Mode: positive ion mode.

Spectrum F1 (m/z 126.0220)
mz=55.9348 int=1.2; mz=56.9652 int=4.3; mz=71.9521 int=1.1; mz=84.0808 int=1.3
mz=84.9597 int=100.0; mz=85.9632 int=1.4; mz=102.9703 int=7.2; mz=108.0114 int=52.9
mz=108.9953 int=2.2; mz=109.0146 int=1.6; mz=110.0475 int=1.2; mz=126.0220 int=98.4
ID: Ion formula C2H8NO3S+; adduct and structure open. RT = 0.3 min

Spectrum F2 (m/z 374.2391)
mz=70.0653 int=17.0 C4H8N+; mz=72.0809 int=41.5 C4H10N+; mz=84.0808 int=100.0 C5H10N+; mz=86.0964 int=73.2 C5H12N+
mz=101.1072 int=10.5 C5H13N2+; mz=116.0706 int=12.1 C5H10NO2+; mz=126.0914 int=13.7 C7H12NO+; mz=128.0455 int=13.2 C4H6N3O2+
mz=129.1023 int=82.0 C6H13N2O+; mz=130.0863 int=19.9 C6H12NO2+; mz=132.1020 int=22.7 C6H14NO2+; mz=133.0607 int=8.0 C4H9N2O3+
mz=143.1178 int=17.9 C7H15N2O+; mz=147.0764 int=10.2 C5H11N2O3+; mz=147.1127 int=32.3 C6H15N2O2+; mz=184.1081 int=7.3 C8H14N3O2+
mz=186.1238 int=6.7 C8H16N3O2+; mz=189.1233 int=14.3 C8H17N2O3+; mz=199.1081 int=6.4 C9H15N2O3+; mz=200.1395 int=8.7 C9H18N3O2+
mz=201.1233 int=13.8 C9H17N2O3+; mz=204.1339 int=14.9 C8H18N3O3+; mz=209.0922 int=22.0; mz=226.1190 int=11.2 C10H16N3O3+
mz=243.1450 int=6.9 C10H19N4O3+; mz=243.9795 int=23.2; mz=260.1965 int=10.4 C12H26N3O3+; mz=374.2391 int=43.5 C16H32N5O5+ (precursor)
ID: C16H32N5O5+; most likely C16H31N5O5 as [M+H]+. No structure assigned. RT = 0.4 min

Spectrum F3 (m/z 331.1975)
mz=70.0653 int=26.6 C4H8N+; mz=72.0809 int=43.4 C4H10N+; mz=73.0843 int=7.3; mz=84.0808 int=37.9 C5H10N+
mz=86.0964 int=80.8 C5H12N+; mz=116.0706 int=100.0 C5H10NO2+; mz=117.0739 int=14.3; mz=124.8809 int=5.1
mz=129.1023 int=60.4 C6H13N2O+; mz=143.1180 int=22.8 C7H15N2O+; mz=148.0605 int=10.0 C5H10NO4+; mz=149.0596 int=18.3 C9H9O2+
mz=157.1336 int=5.7 C8H17N2O+; mz=159.0758 int=6.8 C6H11N2O3+; mz=163.0712 int=6.9 C5H11N2O4+; mz=169.0969 int=6.0 C8H13N2O2+
mz=173.1283 int=9.1 C8H17N2O2+; mz=185.1283 int=7.7 C9H17N2O2+; mz=187.1078 int=9.1 C8H15N2O3+; mz=196.9302 int=5.1
mz=215.1025 int=9.3 C9H15N2O4+; mz=328.7569 int=5.1
ID: C14H27N4O5+; most likely C14H26N4O5 as [M+H]+. No structure assigned. This scan alone may not settle the call. RT = 0.5 min.
Candidates for C14H26N4O5 [M+H]+, with the chance of each: 9% Ala-Leu-Gln, CC(C)CC(NC(=O)C(C)N)C(=O)NC(CCC(N)=O)C(=O)O | 5% Ile-Ala-Gln, CCC(C)C(N)C(=O)NC(C)C(=O)NC(CCC(N)=O)C(=O)O | 5% Leu-Ala-Gln, CC(C)CC(N)C(=O)NC(C)C(=O)NC(CCC(N)=O)C(=O)O | 5% Ala-Ile-Gln, CCC(C)C(NC(=O)C(C)N)C(=O)NC(CCC(N)=O)C(=O)O | 76% not listed

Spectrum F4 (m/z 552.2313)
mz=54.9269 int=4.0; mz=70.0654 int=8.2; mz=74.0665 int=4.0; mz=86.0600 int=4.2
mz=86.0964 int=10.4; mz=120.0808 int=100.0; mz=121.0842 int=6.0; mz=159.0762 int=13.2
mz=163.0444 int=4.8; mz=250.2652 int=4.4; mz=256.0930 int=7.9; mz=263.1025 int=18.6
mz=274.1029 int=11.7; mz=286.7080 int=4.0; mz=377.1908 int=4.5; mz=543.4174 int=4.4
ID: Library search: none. Candidate ion formulas, none certain: C27H35N3NaO8+ 0.35. Small ions: 159.0762 C6H11N2O3+, 120.0808 C8H10N+, 86.0964 C5H12N+, 70.0654 C4H8N+. RT = 2.5 min

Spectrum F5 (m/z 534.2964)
mz=52.9603 int=4.5; mz=64.9777 int=11.9; mz=86.0964 int=20.6 C5H12N+; mz=91.8904 int=6.8
mz=104.0400 int=5.3; mz=104.1070 int=100.0 C5H14NO+; mz=129.0715 int=5.5; mz=157.1817 int=5.4
mz=163.9412 int=5.2; mz=164.9958 int=6.6 C6H6KO3+; mz=189.1601 int=5.4; mz=206.9563 int=5.6
mz=262.9230 int=14.0; mz=269.2994 int=5.6; mz=277.8464 int=6.3; mz=297.7287 int=6.7
mz=347.2776 int=5.5; mz=359.3301 int=5.4; mz=381.3520 int=5.7; mz=475.2205 int=11.3
mz=484.7642 int=6.4; mz=511.9983 int=6.5
ID: C24H50KNO7P+; most likely C24H50NO7P as [M+K]+. No structure assigned. RT = 5.3 min

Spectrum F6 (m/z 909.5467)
mz=57.0702 int=10.4 C4H9+; mz=67.0545 int=5.8 C5H7+; mz=71.0858 int=6.7 C5H11+; mz=81.0700 int=10.1 C6H9+
mz=84.0886 int=7.0; mz=91.8920 int=12.4; mz=131.0851 int=6.7 C10H11+; mz=186.7846 int=7.2
mz=203.0524 int=7.0 C6H12NaO6+; mz=253.2891 int=6.1 C18H37+; mz=283.0186 int=100.0 C6H13NaO9P+; mz=284.0219 int=10.8
mz=291.7345 int=6.6; mz=335.1041 int=7.1; mz=340.8313 int=7.6; mz=347.1237 int=6.8 C13H25NaO7P+
mz=396.6662 int=6.4; mz=483.4234 int=8.0; mz=767.0964 int=8.6; mz=772.0300 int=8.1
mz=875.2318 int=7.1
ID: Likely the lipid PI 38:4 (C47H83O13P, [M+Na]+). RT = 5.4 min

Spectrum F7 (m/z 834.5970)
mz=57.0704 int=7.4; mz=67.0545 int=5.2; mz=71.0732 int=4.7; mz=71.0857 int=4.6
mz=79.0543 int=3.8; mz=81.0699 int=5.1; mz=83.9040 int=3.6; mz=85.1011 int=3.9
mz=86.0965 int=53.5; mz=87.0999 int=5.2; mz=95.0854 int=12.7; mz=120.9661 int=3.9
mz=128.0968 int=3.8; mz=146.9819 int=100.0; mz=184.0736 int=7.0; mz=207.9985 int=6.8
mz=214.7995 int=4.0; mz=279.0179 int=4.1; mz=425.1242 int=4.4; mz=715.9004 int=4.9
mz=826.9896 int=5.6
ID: Ion formula C48H85NO8P+; adduct and structure open. This scan alone may not settle the call. Much of the strong signal is not assigned to this ion. RT = 5.8 min

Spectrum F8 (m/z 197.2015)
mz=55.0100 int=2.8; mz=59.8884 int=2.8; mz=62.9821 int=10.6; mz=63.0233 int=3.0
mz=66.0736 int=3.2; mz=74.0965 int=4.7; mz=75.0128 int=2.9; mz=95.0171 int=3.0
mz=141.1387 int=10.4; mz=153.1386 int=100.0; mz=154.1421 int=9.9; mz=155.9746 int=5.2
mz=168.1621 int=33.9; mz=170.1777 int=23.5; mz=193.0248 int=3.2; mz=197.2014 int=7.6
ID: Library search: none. Candidate ion formulas, none certain: C12H25N2+ 0.62. The first would be C12H24N2 as [M+H]+. If C12H25N2+: main product ions: 153.1386 C9H17N2+, 141.1387 C8H17N2+, 74.0965 C4H12N+. Mass differences fit C4H8 to 141.1387. RT = 6.3 min

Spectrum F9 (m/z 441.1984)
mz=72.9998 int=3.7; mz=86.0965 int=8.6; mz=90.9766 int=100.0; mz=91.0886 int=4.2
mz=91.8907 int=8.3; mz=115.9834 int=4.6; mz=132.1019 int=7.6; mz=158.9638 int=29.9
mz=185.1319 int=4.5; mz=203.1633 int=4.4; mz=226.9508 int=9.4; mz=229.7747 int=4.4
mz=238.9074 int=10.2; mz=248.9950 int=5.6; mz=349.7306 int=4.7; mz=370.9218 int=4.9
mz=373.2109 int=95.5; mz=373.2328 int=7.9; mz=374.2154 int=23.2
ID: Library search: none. No confident formula. Small ions: 132.1019 C6H14NO2+, 86.0965 C5H12N+. RT = 6.5 min

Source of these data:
Sample origin: Mus sp.
Acquired on: Q Exactive
Preparation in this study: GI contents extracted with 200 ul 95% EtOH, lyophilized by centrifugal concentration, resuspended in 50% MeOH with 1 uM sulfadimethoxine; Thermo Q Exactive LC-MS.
Material: small intestine lumen contents
Title: Mice GI lumen contents
Keywords: Metabolomics, Mice, Mice GI contents
